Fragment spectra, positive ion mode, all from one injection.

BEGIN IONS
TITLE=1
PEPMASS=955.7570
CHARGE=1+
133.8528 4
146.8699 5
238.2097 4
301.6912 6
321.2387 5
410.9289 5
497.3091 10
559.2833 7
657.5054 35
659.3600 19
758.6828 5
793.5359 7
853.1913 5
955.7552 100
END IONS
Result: Ion formula probably C57H104NaO9+. tR 14.1 min.

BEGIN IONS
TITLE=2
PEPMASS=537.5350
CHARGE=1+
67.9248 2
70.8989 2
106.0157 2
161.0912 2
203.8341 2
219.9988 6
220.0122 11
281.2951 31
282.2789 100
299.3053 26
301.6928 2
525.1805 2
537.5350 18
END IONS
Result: [M+H]+ of C34H68N2O2; probably N-[2-(hexadecanoylamino)ethyl]hexadecanamide, CCCCCCCCCCCCCCCC(=O)NCCNC(=O)CCCCCCCCCCCCCCC or a near isomer. Estimated probability 0.72. tR 13.7 min.
Structure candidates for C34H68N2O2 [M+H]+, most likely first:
- N-[2-(hexadecanoylamino)ethyl]hexadecanamide, CCCCCCCCCCCCCCCC(=O)NCCNC(=O)CCCCCCCCCCCCCCC, p=0.72
- 2-hexyl-N-[2-(2-hexyldecanoylamino)ethyl]decanamide, CCCCCCCCC(CCCCCC)C(=O)NCCNC(=O)C(CCCCCC)CCCCCCCC, p=0.04
- something else, p=0.24
Peaks:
- m/z 537.5350 C34H69N2O2+ (precursor)
- m/z 299.3053 C18H39N2O+
- m/z 282.2789 C18H36NO+
- m/z 281.2951 C18H37N2+

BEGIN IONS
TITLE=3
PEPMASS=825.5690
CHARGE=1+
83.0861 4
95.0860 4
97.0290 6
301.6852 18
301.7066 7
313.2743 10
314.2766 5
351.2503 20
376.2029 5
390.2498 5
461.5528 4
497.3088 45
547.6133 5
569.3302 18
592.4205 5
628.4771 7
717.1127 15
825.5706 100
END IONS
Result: Small ions: 97.0290 C5H5O2+, 95.0860 C7H11+, 83.0861 C6H11+. No formula scored well. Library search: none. tR 13.7 min.

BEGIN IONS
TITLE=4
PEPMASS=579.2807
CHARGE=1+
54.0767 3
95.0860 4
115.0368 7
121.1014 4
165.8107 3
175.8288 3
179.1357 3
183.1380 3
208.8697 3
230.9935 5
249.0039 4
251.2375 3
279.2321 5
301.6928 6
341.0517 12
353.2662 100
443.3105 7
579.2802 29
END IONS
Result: Tentatively the lipid SQMG 16:0 (C25H48O11S, [M+Na]+). Estimated probability 0.55. tR 13.9 min.
Peaks:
- m/z 579.2802 C25H48NaO11S+ (precursor)
- m/z 353.2662 C19H38NaO4+
- m/z 341.0517 C9H18NaO10S+
- m/z 279.2321 C18H31O2+
- m/z 115.0368 C3H8NaO3+

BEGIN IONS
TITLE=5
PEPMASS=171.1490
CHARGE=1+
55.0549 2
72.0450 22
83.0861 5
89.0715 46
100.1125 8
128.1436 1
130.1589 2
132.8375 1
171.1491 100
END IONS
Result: Ion C9H19N2O+, likely [M+H]+ of C9H18N2O; structure open. Estimated probability 0.89. tR 13.7 min.
Structure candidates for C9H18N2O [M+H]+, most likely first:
- 3-Cyclohexyl-1,1-dimethylurea, CN(C)C(=O)NC1CCCCC1, p=0.28
- something else, p=0.72
Peaks:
- m/z 171.1491 C9H19N2O+ (precursor)
- m/z 100.1125 C6H14N+
- m/z 89.0715 C3H9N2O+
- m/z 83.0861 C6H11+
- m/z 72.0450 C3H6NO+

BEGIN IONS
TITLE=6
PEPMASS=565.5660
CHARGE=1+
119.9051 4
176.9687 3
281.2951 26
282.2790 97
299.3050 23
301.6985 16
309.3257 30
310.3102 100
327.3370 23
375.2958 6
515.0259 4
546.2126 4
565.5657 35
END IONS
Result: [M+H]+ of C36H72N2O2; probably N-[2-(hexadecanoylamino)ethyl]octadecanamide, CCCCCCCCCCCCCCCCCC(=O)NCCNC(=O)CCCCCCCCCCCCCCC or a near isomer. Estimated probability 0.73. tR 14.0 min.
Structure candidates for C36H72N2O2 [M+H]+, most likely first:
- N-[2-(hexadecanoylamino)ethyl]octadecanamide, CCCCCCCCCCCCCCCCCC(=O)NCCNC(=O)CCCCCCCCCCCCCCC, p=0.73
- something else, p=0.27
Peaks:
- m/z 565.5657 C36H73N2O2+ (precursor)
- m/z 327.3370 C20H43N2O+
- m/z 310.3102 C20H40NO+
- m/z 282.2790 C18H36NO+
- m/z 281.2951 C18H37N2+

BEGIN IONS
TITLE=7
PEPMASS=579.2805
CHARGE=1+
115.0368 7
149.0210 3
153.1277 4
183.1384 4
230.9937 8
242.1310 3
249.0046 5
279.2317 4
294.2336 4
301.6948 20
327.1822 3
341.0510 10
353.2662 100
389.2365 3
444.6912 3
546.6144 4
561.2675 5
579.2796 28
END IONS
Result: Tentatively the lipid SQMG 16:0 (C25H48O11S, [M+Na]+). Estimated probability 0.54. tR 14.0 min.
Peaks:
- m/z 579.2796 C25H48NaO11S+ (precursor)
- m/z 353.2662 C19H38NaO4+
- m/z 341.0510 C9H18NaO10S+
- m/z 249.0046 C6H10NaO7S+
- m/z 183.1384 C11H19O2+
- m/z 115.0368 C3H8NaO3+

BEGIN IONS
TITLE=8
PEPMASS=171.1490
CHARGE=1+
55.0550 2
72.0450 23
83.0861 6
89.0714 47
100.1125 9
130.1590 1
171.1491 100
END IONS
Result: Ion C9H19N2O+, likely [M+H]+ of C9H18N2O; structure open. Estimated probability 0.89. tR 14.0 min.
Structure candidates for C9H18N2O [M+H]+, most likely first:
- 3-Cyclohexyl-1,1-dimethylurea, CN(C)C(=O)NC1CCCCC1, p=0.28
- something else, p=0.72
Peaks:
- m/z 171.1491 C9H19N2O+ (precursor)
- m/z 100.1125 C6H14N+
- m/z 89.0714 C3H9N2O+
- m/z 83.0861 C6H11+
- m/z 72.0450 C3H6NO+

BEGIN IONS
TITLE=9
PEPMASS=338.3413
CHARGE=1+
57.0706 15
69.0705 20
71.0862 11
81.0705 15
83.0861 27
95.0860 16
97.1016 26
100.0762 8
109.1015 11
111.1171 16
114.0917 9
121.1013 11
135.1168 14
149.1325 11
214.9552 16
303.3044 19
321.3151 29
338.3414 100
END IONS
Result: Ion C22H44NO+, likely [M+H]+ of C22H43NO; structure open. Class: Fatty Acyls. Estimated probability 0.95. tR 13.9 min.
Peaks:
- m/z 338.3414 C22H44NO+ (precursor)
- m/z 321.3151 C22H41O+
- m/z 303.3044 C22H39+
- m/z 149.1325 C11H17+
- m/z 135.1168 C10H15+
- m/z 121.1013 C9H13+
- m/z 114.0917 C6H12NO+
- m/z 111.1171 C8H15+
- m/z 109.1015 C8H13+
- m/z 100.0762 C5H10NO+
- m/z 97.1016 C7H13+
- m/z 95.0860 C7H11+
- m/z 83.0861 C6H11+
- m/z 81.0705 C6H9+
- m/z 71.0862 C5H11+
- m/z 69.0705 C5H9+
- m/z 57.0706 C4H9+

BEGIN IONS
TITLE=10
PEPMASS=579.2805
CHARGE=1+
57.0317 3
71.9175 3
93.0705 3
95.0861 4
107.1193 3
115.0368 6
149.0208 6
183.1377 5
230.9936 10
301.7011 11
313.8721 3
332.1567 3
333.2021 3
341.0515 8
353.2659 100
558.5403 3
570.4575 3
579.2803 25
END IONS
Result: Tentatively the lipid SQMG 16:0 (C25H48O11S, [M+Na]+). Estimated probability 0.55. tR 13.7 min.
Peaks:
- m/z 579.2803 C25H48NaO11S+ (precursor)
- m/z 353.2659 C19H38NaO4+
- m/z 341.0515 C9H18NaO10S+
- m/z 183.1377 C11H19O2+
- m/z 115.0368 C3H8NaO3+
- m/z 95.0861 C7H11+

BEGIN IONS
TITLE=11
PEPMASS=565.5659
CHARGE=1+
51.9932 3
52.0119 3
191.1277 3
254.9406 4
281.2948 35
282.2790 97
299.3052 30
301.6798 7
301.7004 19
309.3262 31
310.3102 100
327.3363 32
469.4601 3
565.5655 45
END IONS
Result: [M+H]+ of C36H72N2O2; probably N-[2-(hexadecanoylamino)ethyl]octadecanamide, CCCCCCCCCCCCCCCCCC(=O)NCCNC(=O)CCCCCCCCCCCCCCC or a near isomer. Estimated probability 0.73. tR 13.7 min.
Structure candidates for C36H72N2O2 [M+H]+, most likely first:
- N-[2-(hexadecanoylamino)ethyl]octadecanamide, CCCCCCCCCCCCCCCCCC(=O)NCCNC(=O)CCCCCCCCCCCCCCC, p=0.73
- something else, p=0.27
Peaks:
- m/z 565.5655 C36H73N2O2+ (precursor)
- m/z 310.3102 C20H40NO+
- m/z 309.3262 C20H41N2+
- m/z 299.3052 C18H39N2O+
- m/z 282.2790 C18H36NO+
- m/z 281.2948 C18H37N2+

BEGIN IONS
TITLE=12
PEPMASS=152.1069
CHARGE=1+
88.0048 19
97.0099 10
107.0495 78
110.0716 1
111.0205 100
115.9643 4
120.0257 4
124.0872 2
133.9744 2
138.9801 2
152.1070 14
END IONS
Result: Ion formula probably C9H14NO+. Some main peaks are unassigned, so the spectrum may be mixed. tR 13.9 min.

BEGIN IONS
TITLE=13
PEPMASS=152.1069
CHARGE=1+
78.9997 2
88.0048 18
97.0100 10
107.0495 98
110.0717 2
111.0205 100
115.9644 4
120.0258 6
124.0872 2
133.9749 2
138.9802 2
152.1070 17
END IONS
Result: Ion formula probably C9H14NO+. Some main peaks are unassigned, so the spectrum may be mixed. tR 14.0 min.

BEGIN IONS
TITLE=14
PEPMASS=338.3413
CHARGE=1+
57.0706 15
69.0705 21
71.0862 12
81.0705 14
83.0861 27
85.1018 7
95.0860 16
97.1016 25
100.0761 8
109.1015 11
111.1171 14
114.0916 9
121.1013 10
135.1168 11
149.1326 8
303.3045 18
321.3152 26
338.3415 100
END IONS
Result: Ion C22H44NO+, likely [M+H]+ of C22H43NO; structure open. Class: Fatty Acyls. Estimated probability 0.95. tR 14.1 min.
Peaks:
- m/z 338.3415 C22H44NO+ (precursor)
- m/z 321.3152 C22H41O+
- m/z 303.3045 C22H39+
- m/z 149.1326 C11H17+
- m/z 135.1168 C10H15+
- m/z 121.1013 C9H13+
- m/z 114.0916 C6H12NO+
- m/z 111.1171 C8H15+
- m/z 109.1015 C8H13+
- m/z 100.0761 C5H10NO+
- m/z 97.1016 C7H13+
- m/z 95.0860 C7H11+
- m/z 85.1018 C6H13+
- m/z 83.0861 C6H11+
- m/z 81.0705 C6H9+
- m/z 71.0862 C5H11+
- m/z 69.0705 C5H9+
- m/z 57.0706 C4H9+

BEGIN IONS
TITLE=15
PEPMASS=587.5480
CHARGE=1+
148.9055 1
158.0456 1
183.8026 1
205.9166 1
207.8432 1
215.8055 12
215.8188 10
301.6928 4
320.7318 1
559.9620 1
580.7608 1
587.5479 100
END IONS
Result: Composition C36H72N2NaO2+; not identified further. This ion alone may not settle the call. tR 13.9 min.

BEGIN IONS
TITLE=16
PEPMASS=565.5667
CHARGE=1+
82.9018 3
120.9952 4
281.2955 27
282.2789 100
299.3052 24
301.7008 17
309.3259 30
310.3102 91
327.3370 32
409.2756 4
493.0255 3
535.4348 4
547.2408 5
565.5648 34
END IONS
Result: [M+H]+ of C36H72N2O2; probably N-[2-(hexadecanoylamino)ethyl]octadecanamide, CCCCCCCCCCCCCCCCCC(=O)NCCNC(=O)CCCCCCCCCCCCCCC or a near isomer. Estimated probability 0.73. tR 13.8 min.
Structure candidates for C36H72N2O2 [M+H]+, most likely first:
- N-[2-(hexadecanoylamino)ethyl]octadecanamide, CCCCCCCCCCCCCCCCCC(=O)NCCNC(=O)CCCCCCCCCCCCCCC, p=0.73
- something else, p=0.27
Peaks:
- m/z 565.5648 C36H73N2O2+ (precursor)
- m/z 327.3370 C20H43N2O+
- m/z 310.3102 C20H40NO+
- m/z 282.2789 C18H36NO+
- m/z 281.2955 C18H37N2+

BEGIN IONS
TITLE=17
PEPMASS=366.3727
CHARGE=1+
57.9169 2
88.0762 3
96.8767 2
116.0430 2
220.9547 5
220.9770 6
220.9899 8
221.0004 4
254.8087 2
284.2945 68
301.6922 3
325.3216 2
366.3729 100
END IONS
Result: Tentatively N-cyclohexyloctadecanamide, CCCCCCCCCCCCCCCCCC(=O)NC1CCCCC1 or a related isomer (C24H47NO, [M+H]+). Estimated probability 0.51. tR 13.9 min.
Structure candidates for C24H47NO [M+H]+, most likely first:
- N-cyclohexyloctadecanamide, CCCCCCCCCCCCCCCCCC(=O)NC1CCCCC1, p=0.37
- something else, p=0.63
Peaks:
- m/z 366.3729 C24H48NO+ (precursor)
- m/z 284.2945 C18H38NO+

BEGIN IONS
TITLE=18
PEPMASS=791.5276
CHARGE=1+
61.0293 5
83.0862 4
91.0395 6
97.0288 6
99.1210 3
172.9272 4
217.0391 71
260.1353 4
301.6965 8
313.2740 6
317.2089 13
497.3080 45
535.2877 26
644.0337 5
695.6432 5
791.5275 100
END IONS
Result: Small ions: 97.0288 C5H5O2+, 91.0395 C3H7O3+. No formula scored well. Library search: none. tR 13.6 min.

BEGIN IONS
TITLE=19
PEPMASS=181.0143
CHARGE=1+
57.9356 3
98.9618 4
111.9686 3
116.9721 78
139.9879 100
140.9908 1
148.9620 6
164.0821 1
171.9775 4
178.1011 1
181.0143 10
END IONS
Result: Reads as inorganic or metal-containing ion. Estimated probability 0.80. tR 14.0 min.

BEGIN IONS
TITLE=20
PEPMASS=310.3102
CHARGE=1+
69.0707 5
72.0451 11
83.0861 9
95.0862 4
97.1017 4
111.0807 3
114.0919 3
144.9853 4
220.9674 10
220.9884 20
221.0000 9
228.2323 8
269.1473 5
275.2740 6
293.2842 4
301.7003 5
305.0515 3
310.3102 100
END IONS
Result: Composition C20H40NO+; not identified further. Possibly formed in the source. Estimated probability 0.99. tR 13.6 min.
Peaks:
- m/z 310.3102 C20H40NO+ (precursor)
- m/z 293.2842 C20H37O+
- m/z 275.2740 C20H35+
- m/z 228.2323 C14H30NO+
- m/z 114.0919 C6H12NO+
- m/z 111.0807 C7H11O+
- m/z 97.1017 C7H13+
- m/z 95.0862 C7H11+
- m/z 83.0861 C6H11+
- m/z 72.0451 C3H6NO+
- m/z 69.0707 C5H9+

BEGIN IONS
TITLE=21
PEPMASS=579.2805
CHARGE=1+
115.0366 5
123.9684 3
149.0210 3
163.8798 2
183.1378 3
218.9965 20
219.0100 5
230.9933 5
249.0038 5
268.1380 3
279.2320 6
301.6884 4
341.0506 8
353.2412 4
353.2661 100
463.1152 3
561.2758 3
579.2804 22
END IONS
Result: Tentatively the lipid SQMG 16:0 (C25H48O11S, [M+Na]+). Estimated probability 0.54. tR 14.1 min.
Peaks:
- m/z 579.2804 C25H48NaO11S+ (precursor)
- m/z 353.2661 C19H38NaO4+
- m/z 279.2320 C18H31O2+
- m/z 218.9965 C7H7O6S+
- m/z 115.0366 C3H8NaO3+

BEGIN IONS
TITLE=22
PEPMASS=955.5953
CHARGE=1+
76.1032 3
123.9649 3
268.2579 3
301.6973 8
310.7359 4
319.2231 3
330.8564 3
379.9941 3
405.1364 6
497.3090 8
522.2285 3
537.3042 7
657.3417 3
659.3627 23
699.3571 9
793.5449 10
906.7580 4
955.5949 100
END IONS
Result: Precursor loses C6H10O5 to 793.5449. No formula scored well. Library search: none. tR 13.7 min.

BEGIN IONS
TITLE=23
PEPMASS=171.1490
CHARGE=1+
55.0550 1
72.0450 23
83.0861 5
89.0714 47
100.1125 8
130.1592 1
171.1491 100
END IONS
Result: Ion C9H19N2O+, likely [M+H]+ of C9H18N2O; structure open. Estimated probability 0.89. tR 14.1 min.
Structure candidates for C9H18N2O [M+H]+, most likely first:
- 3-Cyclohexyl-1,1-dimethylurea, CN(C)C(=O)NC1CCCCC1, p=0.28
- something else, p=0.72
Peaks:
- m/z 171.1491 C9H19N2O+ (precursor)
- m/z 100.1125 C6H14N+
- m/z 89.0714 C3H9N2O+
- m/z 83.0861 C6H11+
- m/z 72.0450 C3H6NO+

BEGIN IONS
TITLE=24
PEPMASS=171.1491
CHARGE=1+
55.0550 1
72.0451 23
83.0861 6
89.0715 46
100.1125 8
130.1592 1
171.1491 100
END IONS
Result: Ion C9H19N2O+, likely [M+H]+ of C9H18N2O; structure open. Estimated probability 0.89. tR 13.9 min.
Structure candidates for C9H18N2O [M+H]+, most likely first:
- 3-Cyclohexyl-1,1-dimethylurea, CN(C)C(=O)NC1CCCCC1, p=0.28
- something else, p=0.72
Peaks:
- m/z 171.1491 C9H19N2O+ (precursor)
- m/z 100.1125 C6H14N+
- m/z 89.0715 C3H9N2O+
- m/z 83.0861 C6H11+
- m/z 72.0451 C3H6NO+

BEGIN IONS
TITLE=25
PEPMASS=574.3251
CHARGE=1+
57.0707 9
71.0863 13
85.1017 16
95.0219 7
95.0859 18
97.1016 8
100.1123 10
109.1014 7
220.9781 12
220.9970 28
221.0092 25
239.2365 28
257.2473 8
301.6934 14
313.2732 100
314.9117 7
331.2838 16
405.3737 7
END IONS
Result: Ion formula probably C25H52NO11S+. tR 14.0 min.

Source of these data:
Organism listed for the study: Synechococcus and Environmental
Mass spectrometer: Q-Exactive HF
Preparation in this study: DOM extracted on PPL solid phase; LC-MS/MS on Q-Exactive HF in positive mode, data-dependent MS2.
Method: Q-Exactive HF, positive mode, MS2
Project: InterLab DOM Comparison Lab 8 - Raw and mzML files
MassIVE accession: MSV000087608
